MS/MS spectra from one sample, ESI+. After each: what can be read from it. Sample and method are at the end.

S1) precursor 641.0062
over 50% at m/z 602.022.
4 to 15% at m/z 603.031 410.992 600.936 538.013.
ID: Candidate ion formulas, none certain: C22H20NaO17P2+ (score 0.11, explains 70%). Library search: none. Retention time: 3.3 min.

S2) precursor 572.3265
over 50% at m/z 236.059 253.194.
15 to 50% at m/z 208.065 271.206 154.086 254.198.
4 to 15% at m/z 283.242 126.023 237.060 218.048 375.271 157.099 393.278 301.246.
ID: Likely formula C29H49NO8S ([M+H]+, ion C29H50NO8S+). Likely class: Steroids and steroid derivatives. Retention time: 4.0 min.
Fragment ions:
- 126.023 C2H8NO3S+
- 154.086 C8H12NO2+
- 208.065 C7H14NO4S+
- 218.048 C8H12NO4S+
- 236.059 C8H14NO5S+
- 271.206 C19H27O+
- 283.242 C21H31+
- 375.271 C24H39OS+ (loss of C5H11NO7)
- 393.278 C27H37O2+ (loss of C2H13NO6S)

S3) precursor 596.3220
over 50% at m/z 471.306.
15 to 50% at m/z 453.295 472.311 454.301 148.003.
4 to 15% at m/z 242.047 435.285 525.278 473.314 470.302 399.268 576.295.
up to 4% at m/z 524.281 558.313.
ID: [M+Na]+ of C29H51NO8S; probably CC(CCC(O)C(C)C(=O)NCCS(=O)(=O)O)C1CCC2C3C(O)CC4CC(O)CCC4(C)C3CC(O)C12C or a near isomer. Likely class: Steroids and steroid derivatives. Retention time: 4.2 min.
Fragment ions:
- 242.047 C10H12NO4S+
- 399.268 C24H40NaOS+ (loss of C5H11NO7)
- 471.306 C27H44NaO5+ (loss of C2H7NO3S)

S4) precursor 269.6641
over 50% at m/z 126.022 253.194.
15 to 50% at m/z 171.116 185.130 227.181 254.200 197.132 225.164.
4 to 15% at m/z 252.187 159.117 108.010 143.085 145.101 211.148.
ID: Formula: undetermined. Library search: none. Retention time: 4.3 min.

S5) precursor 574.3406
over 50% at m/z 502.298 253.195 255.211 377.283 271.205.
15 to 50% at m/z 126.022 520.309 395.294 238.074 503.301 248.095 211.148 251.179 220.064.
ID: [M+H]+ of C29H51NO8S; probably CC(CCC(O)C(C)C(=O)NCCS(=O)(=O)O)C1CCC2C3C(O)CC4CC(O)CCC4(C)C3CC(O)C12C or a near isomer. Likely class: Steroids and steroid derivatives. Retention time: 4.3 min.
Fragment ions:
- 126.022 C2H8NO3S+
- 211.148 C16H19+
- 220.064 C8H14NO4S+
- 238.074 C8H16NO5S+
- 248.095 C10H18NO4S+
- 251.179 C19H23+
- 253.195 C19H25+
- 255.211 C19H27+
- 271.205 C19H27O+
- 377.283 C27H37O+ (loss of C2H15NO7S)
- 395.294 C27H39O2+ (loss of C2H13NO6S)
- 502.298 C29H44NO4S+ (loss of H8O4)
- 520.309 C29H46NO5S+ (loss of 3 H2O)

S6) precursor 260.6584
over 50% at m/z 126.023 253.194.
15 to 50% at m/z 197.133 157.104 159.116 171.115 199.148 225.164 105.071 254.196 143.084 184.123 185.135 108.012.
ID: Formula: undetermined. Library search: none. Retention time: 4.3 min.

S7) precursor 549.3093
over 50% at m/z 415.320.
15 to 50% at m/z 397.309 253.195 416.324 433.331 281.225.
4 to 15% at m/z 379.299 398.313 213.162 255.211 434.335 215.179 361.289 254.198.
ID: Ion formula probably C27H49O9S+. This ion alone may not settle the call. Retention time: 4.3 min.

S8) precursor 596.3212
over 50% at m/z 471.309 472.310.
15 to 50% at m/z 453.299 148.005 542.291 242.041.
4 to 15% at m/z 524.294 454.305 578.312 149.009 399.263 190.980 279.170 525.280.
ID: [M+Na]+ of C29H51NO8S; a weak lead is CC(CCC(O)C(C)C(=O)NCCS(=O)(=O)O)C1CCC2C3C(O)CC4CC(O)CCC4(C)C3CC(O)C12C or something close to it. Likely class: Steroids and steroid derivatives. Retention time: 4.4 min.
Fragment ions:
- 453.299 C24H46NaO4S+ (loss of C5H5NO4)
- 471.309 C27H44NaO5+ (loss of C2H7NO3S)
- 472.310 C25H46NO5S+ (loss of C4H5NaO3)
- 578.312 C29H49NNaO7S+ (loss of H2O)

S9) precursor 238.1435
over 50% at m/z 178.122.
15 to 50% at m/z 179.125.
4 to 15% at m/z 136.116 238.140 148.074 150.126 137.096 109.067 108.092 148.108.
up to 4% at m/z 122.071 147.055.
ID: Ion formula probably C13H20NO3+. The call may need more than this one scan. Retention time: 4.6 min.
Fragment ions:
- 137.096 C9H13O+ (loss of C4H7NO2)
- 178.122 C11H16NO+ (loss of C2H4O2)

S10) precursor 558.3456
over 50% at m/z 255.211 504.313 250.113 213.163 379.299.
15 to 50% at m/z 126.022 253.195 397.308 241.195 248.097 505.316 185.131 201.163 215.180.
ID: [M+H]+ of C29H51NO7S; a weak lead is CC(CCCC(C)C1CCC2C3C(O)CC4CC(O)CCC4(C)C3CC(O)C12C)C(=O)NCCS(=O)(=O)O or something close to it. Likely class: Steroids and steroid derivatives. Retention time: 4.6 min.
Fragment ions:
- 126.022 C2H8NO3S+
- 185.131 C14H17+
- 201.163 C15H21+
- 213.163 C16H21+
- 215.180 C16H23+
- 241.195 C18H25+
- 253.195 C19H25+
- 255.211 C19H27+
- 379.299 C27H39O+ (loss of C2H13NO6S)
- 504.313 C29H46NO4S+ (loss of 3 H2O)
Chance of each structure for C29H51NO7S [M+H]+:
- CC(CCCC(C)C1CCC2C3C(O)CC4CC(O)CCC4(C)C3CC(O)C12C)C(=O)NCCS(=O)(=O)O (27%)
- CC(CCCC(C)C1C(O)CC2C3C(O)CC4CC(O)CCC4(C)C3CCC21C)C(=O)NCCS(=O)(=O)O (in silico) (6%)
- CC(CCCC(C)C1CCC2C3C(O)CC4CC(O)CC(O)C4(C)C3CCC12C)C(=O)NCCS(=O)(=O)O (5%)
- other (62%)

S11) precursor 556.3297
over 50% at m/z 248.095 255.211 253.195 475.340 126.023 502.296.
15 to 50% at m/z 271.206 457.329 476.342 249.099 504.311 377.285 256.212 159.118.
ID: Ion formula C29H50NO7S+; adduct and structure open. Likely class: Steroids and steroid derivatives. This scan alone may not settle the call. Retention time: 4.7 min.
Fragment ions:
- 159.118 C12H15+
- 248.095 C10H18NO4S+
- 253.195 C19H25+
- 255.211 C19H27+
- 271.206 C19H27O+
- 377.285 C27H37O+ (loss of C2H13NO6S)
- 502.296 C26H46O7S+•

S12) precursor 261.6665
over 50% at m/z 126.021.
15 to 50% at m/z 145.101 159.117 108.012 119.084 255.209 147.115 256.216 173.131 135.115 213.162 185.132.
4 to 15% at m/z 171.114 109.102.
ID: Formula: undetermined. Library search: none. Retention time: 4.7 min.

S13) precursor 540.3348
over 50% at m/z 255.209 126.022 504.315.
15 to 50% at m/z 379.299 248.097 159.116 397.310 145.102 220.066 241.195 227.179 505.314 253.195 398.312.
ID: Ion formula C29H50NO6S+; adduct and structure open. Likely class: Steroids and steroid derivatives. Retention time: 4.7 min.
Fragment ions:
- 126.022 C2H8NO3S+
- 145.102 C11H13+
- 159.116 C12H15+
- 227.179 C17H23+
- 241.195 C18H25+
- 253.195 C19H25+
- 379.299 C27H39O+ (loss of C2H11NO5S)
- 397.310 C27H41O2+ (loss of C2H9NO4S)
- 504.315 C29H46NO4S+ (loss of 2 H2O)
Chance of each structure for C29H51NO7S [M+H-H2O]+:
- CC(CCCC(C)C1CCC2C3C(O)CC4CC(O)CCC4(C)C3CC(O)C12C)C(=O)NCCS(=O)(=O)O (25%)
- other (75%)

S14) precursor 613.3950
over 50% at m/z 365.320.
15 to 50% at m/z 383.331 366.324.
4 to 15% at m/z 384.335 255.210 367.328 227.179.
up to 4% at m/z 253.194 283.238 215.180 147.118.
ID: Ion formula C33H57O10+; adduct and structure open. This scan alone may not settle the call. Much of the strong signal is not assigned to this ion. Retention time: 5.0 min.

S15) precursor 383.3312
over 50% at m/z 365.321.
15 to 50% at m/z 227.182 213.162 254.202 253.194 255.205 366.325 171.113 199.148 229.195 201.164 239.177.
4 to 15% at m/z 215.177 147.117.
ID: Likely formula C27H46O3 ([M+H-2H2O]+, ion C27H43O+). Likely class: Steroids and steroid derivatives. This scan alone may not settle the call. Retention time: 5.1 min.
Fragment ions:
- 147.117 C11H15+
- 199.148 C15H19+ (loss of C12H24O)
- 201.164 C15H21+ (loss of C12H22O)
- 229.195 C17H25+ (loss of C10H18O)
- 253.194 C19H25+ (loss of C8H18O)
- 254.202 C19H26+•
- 365.321 C27H41+ (loss of H2O)

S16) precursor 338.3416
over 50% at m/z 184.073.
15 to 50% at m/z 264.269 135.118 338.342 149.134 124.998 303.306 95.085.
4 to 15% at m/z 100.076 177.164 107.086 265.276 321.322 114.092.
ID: Neutral losses: H2O + NH3 to 303.306. Small ions: 107.086 C8H11+, 100.076 C5H10NO+, 95.085 C7H11+. Formula: undetermined. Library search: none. Retention time: 8.2 min.

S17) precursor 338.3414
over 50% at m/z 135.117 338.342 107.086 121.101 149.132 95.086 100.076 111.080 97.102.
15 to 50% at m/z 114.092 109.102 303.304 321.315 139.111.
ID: Likely formula C22H43NO ([M+H]+, ion C22H44NO+). Likely class: Fatty Acyls. Retention time: 8.3 min.
Fragment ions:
- 95.086 C7H11+
- 97.102 C7H13+
- 100.076 C5H10NO+
- 107.086 C8H11+
- 109.102 C8H13+
- 111.080 C7H11O+
- 114.092 C6H12NO+
- 121.101 C9H13+
- 135.117 C10H15+
- 139.111 C9H15O+ (loss of C13H29N)
- 149.132 C11H17+ (loss of C11H27NO)
- 303.304 C22H39+ (loss of H2O + NH3)
- 321.315 C22H41O+ (loss of NH3)
- 338.342 C22H44NO+ precursor

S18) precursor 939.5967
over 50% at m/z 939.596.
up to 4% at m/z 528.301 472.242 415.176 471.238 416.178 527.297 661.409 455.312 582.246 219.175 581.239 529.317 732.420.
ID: Ion formula probably C56H84NaO10+. Retention time: 8.6 min.
Fragment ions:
- 219.175 C15H23O+
- 415.176 C23H27O7+
- 416.178 C30H24O2+•
- 455.312 C27H44NaO4+
- 471.238 C27H35O7+
- 472.242 C25H37NaO7+•
- 527.297 C29H44NaO7+
- 529.317 C31H45O7+
- 581.239 C32H37O10+
- 582.246 C32H38O10+•
- 732.420 C42H61NaO9+•
- 939.596 C56H84NaO10+ precursor
Chance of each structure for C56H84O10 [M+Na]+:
- CC(C)(C)c1cc(CCC(=O)OCC(CO)(COC(=O)CCc2cc(C(C)(C)C)c(O)c(C(C)(C)C)c2)COC(=O)CCc2cc(C(C)(C)C)c(O)c(C(C)(C)C)c2)cc(C(C)(C)C)c1O (38%)
- other (62%)

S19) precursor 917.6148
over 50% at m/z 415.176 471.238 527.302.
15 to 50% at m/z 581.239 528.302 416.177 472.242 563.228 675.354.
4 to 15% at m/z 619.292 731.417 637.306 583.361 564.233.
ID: Tentatively CC(C)(C)c1cc(CCC(=O)OCC(CO)(COC(=O)CCc2cc(C(C)(C)C)c(O)c(C(C)(C)C)c2)COC(=O)CCc2cc(C(C)(C)C)c(O)c(C(C)(C)C)c2)cc(C(C)(C)C)c1O (C56H84O10, [M+H]+). Retention time: 8.6 min.
Fragment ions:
- 415.176 C23H27O7+
- 471.238 C27H35O7+
- 527.302 C31H43O7+
- 563.228 C32H35O9+
- 581.239 C32H37O10+
- 583.361 C35H51O7+
- 675.354 C40H51O9+
- 731.417 C44H59O9+ (loss of C12H26O)
Chance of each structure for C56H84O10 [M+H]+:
- CC(C)(C)c1cc(CCC(=O)OCC(CO)(COC(=O)CCc2cc(C(C)(C)C)c(O)c(C(C)(C)C)c2)COC(=O)CCc2cc(C(C)(C)C)c(O)c(C(C)(C)C)c2)cc(C(C)(C)C)c1O (62%)
- other (38%)

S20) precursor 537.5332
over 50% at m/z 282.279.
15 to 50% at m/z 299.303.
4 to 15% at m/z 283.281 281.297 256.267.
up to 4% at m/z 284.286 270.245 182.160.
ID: Ion formula probably C34H69N2O2+. This scan alone may not settle the call. Retention time: 8.9 min.
Fragment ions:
- 282.279 C18H36NO+
Chance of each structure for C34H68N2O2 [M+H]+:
- N-[2-(hexadecanoylamino)ethyl]hexadecanamide, CCCCCCCCCCCCCCCC(=O)NCCNC(=O)CCCCCCCCCCCCCCC (28%)
- 2-hexyl-N-[2-(2-hexyldecanoylamino)ethyl]decanamide, CCCCCCCCC(CCCCCC)C(=O)NCCNC(=O)C(CCCCCC)CCCCCCCC (3%)
- other (69%)

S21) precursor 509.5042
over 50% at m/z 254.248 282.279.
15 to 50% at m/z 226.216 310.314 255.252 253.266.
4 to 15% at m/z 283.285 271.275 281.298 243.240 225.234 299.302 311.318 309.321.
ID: Candidate ion formulas, none certain: C32H65N2O2+ (score 0.37, explains 44%). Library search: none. Retention time: 9.2 min.

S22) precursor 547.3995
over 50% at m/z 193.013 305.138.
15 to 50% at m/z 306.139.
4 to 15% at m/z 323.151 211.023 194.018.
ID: Likely formula C33H54O6 ([M+H]+, ion C33H55O6+). Likely class: Benzene and substituted derivatives. Retention time: 9.4 min.
Fragment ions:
- 193.013 C9H5O5+
- 211.023 C9H7O6+
- 305.138 C17H21O5+
Chance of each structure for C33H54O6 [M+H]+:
- Tris(2-ethylhexyl)trimellitate, CCCCC(CC)COC(=O)c1ccc(C(=O)OCC(CC)CCCC)c(C(=O)OCC(CC)CCCC)c1 (27%)
- trioctyl benzene-1,2,4-tricarboxylate, CCCCCCCCOC(=O)c1ccc(C(=O)OCCCCCCCC)c(C(=O)OCCCCCCCC)c1 (19%)
- tris(6-methylheptyl) benzene-1,2,4-tricarboxylate, CC(C)CCCCCOC(=O)c1ccc(C(=O)OCCCCCC(C)C)c(C(=O)OCCCCCC(C)C)c1 (5%)
- trioctan-2-yl benzene-1,2,4-tricarboxylate, CCCCCCC(C)OC(=O)c1ccc(C(=O)OC(C)CCCCCC)c(C(=O)OC(C)CCCCCC)c1 (4%)
- other (45%)

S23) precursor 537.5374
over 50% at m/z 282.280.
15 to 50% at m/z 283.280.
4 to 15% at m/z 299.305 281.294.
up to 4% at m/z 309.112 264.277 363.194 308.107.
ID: Ion formula probably C34H69N2O2+. This scan alone may not settle the call. Retention time: 9.4 min.
Fragment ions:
- 281.294 C18H37N2+
- 282.280 C18H36NO+
- 299.305 C18H39N2O+
Chance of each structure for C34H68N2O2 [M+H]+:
- N-(1-amino-3-hydroxyoctadec-4-en-2-yl)hexadecanamide, CCCCCCCCCCCCCC=CC(O)C(CN)NC(=O)CCCCCCCCCCCCCCC (37%)
- other (63%)

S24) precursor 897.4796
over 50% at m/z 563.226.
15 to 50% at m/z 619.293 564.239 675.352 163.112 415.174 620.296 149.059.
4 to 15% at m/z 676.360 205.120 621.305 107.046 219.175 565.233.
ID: Ion formula probably C53H69O12+. Retention time: 9.5 min.
Fragment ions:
- 149.059 C9H9O2+
- 163.112 C11H15O+
- 415.174 C23H27O7+
- 563.226 C32H35O9+
- 621.305 C36H45O9+
- 675.352 C40H51O9+
- 676.360 C40H52O9+•
Chance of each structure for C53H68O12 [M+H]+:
- CC(C)(C)c1cc(CCC(=O)OCC(COC(=O)CCc2ccc(O)cc2)(COC(=O)CCc2ccc(O)cc2)COC(=O)CCc2cc(C(C)(C)C)c(O)c(C(C)(C)C)c2)ccc1O (in silico) (14%)
- other (86%)

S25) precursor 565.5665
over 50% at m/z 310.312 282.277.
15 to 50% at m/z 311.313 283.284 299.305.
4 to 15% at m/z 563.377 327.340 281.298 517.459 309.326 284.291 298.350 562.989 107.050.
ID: Ion formula C36H73N2O2+; adduct and structure open. This scan alone may not settle the call. Retention time: 9.5 min.

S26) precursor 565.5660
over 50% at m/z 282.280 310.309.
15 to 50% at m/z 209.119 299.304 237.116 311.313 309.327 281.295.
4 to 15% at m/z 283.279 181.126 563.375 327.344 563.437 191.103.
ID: [M+H]+ of C36H72N2O2; probably N-[2-(hexadecanoylamino)ethyl]octadecanamide, CCCCCCCCCCCCCCCCCC(=O)NCCNC(=O)CCCCCCCCCCCCCCC or a near isomer. Retention time: 9.6 min.

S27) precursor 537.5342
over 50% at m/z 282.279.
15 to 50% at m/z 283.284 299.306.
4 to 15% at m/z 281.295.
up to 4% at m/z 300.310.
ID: [M+H]+ of C34H68N2O2; a weak lead is N-[2-(hexadecanoylamino)ethyl]hexadecanamide, CCCCCCCCCCCCCCCC(=O)NCCNC(=O)CCCCCCCCCCCCCCC or something close to it. Likely class: Fatty Acyls. Retention time: 9.8 min.
Fragment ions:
- 281.295 C18H37N2+
- 282.279 C18H36NO+
- 299.306 C18H39N2O+
Chance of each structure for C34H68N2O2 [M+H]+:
- N-[2-(hexadecanoylamino)ethyl]hexadecanamide, CCCCCCCCCCCCCCCC(=O)NCCNC(=O)CCCCCCCCCCCCCCC (50%)
- other (50%)

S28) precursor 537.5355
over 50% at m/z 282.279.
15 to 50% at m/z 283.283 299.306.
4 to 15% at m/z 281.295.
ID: [M+H]+ of C34H68N2O2; a weak lead is N-[2-(hexadecanoylamino)ethyl]hexadecanamide, CCCCCCCCCCCCCCCC(=O)NCCNC(=O)CCCCCCCCCCCCCCC or something close to it. Likely class: Fatty Acyls. Retention time: 9.8 min.
Fragment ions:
- 281.295 C18H37N2+
- 282.279 C18H36NO+
- 299.306 C18H39N2O+
Chance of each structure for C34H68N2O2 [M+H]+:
- N-[2-(hexadecanoylamino)ethyl]hexadecanamide, CCCCCCCCCCCCCCCC(=O)NCCNC(=O)CCCCCCCCCCCCCCC (50%)
- other (50%)

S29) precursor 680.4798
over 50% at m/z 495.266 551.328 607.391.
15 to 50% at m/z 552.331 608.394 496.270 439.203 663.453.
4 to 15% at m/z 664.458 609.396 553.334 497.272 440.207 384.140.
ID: [M+NH4]+ of C42H63O4P, probably Tris(2,4-di-tert-butylphenyl)phosphate, CC(C)(C)c1ccc(OP(=O)(Oc2ccc(C(C)(C)C)cc2C(C)(C)C)Oc2ccc(C(C)(C)C)cc2C(C)(C)C)c(C(C)(C)C)c1. Likely class: Organic phosphoric acids and derivatives. Retention time: 9.8 min.
Fragment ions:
- 439.203 C26H32O4P+
- 495.266 C30H40O4P+ (loss of C12H27N)
- 551.328 C34H48O4P+ (loss of C8H19N)
- 607.391 C38H56O4P+ (loss of C4H11N)
- 663.453 C42H64O4P+ (loss of NH3)
Chance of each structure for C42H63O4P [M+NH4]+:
- Tris(2,4-di-tert-butylphenyl)phosphate, CC(C)(C)c1ccc(OP(=O)(Oc2ccc(C(C)(C)C)cc2C(C)(C)C)Oc2ccc(C(C)(C)C)cc2C(C)(C)C)c(C(C)(C)C)c1 (80%)
- other (20%)

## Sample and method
Species named by the depositors: Chordata
MS platform: maXis
This injection: method: C18 reverse phase, ESI positive, maXis Impact HD; material: feces (bile acid extract); animal group: birds; health: no disease reported; extract: methanol (100%)
Title: TEST Bile Acids
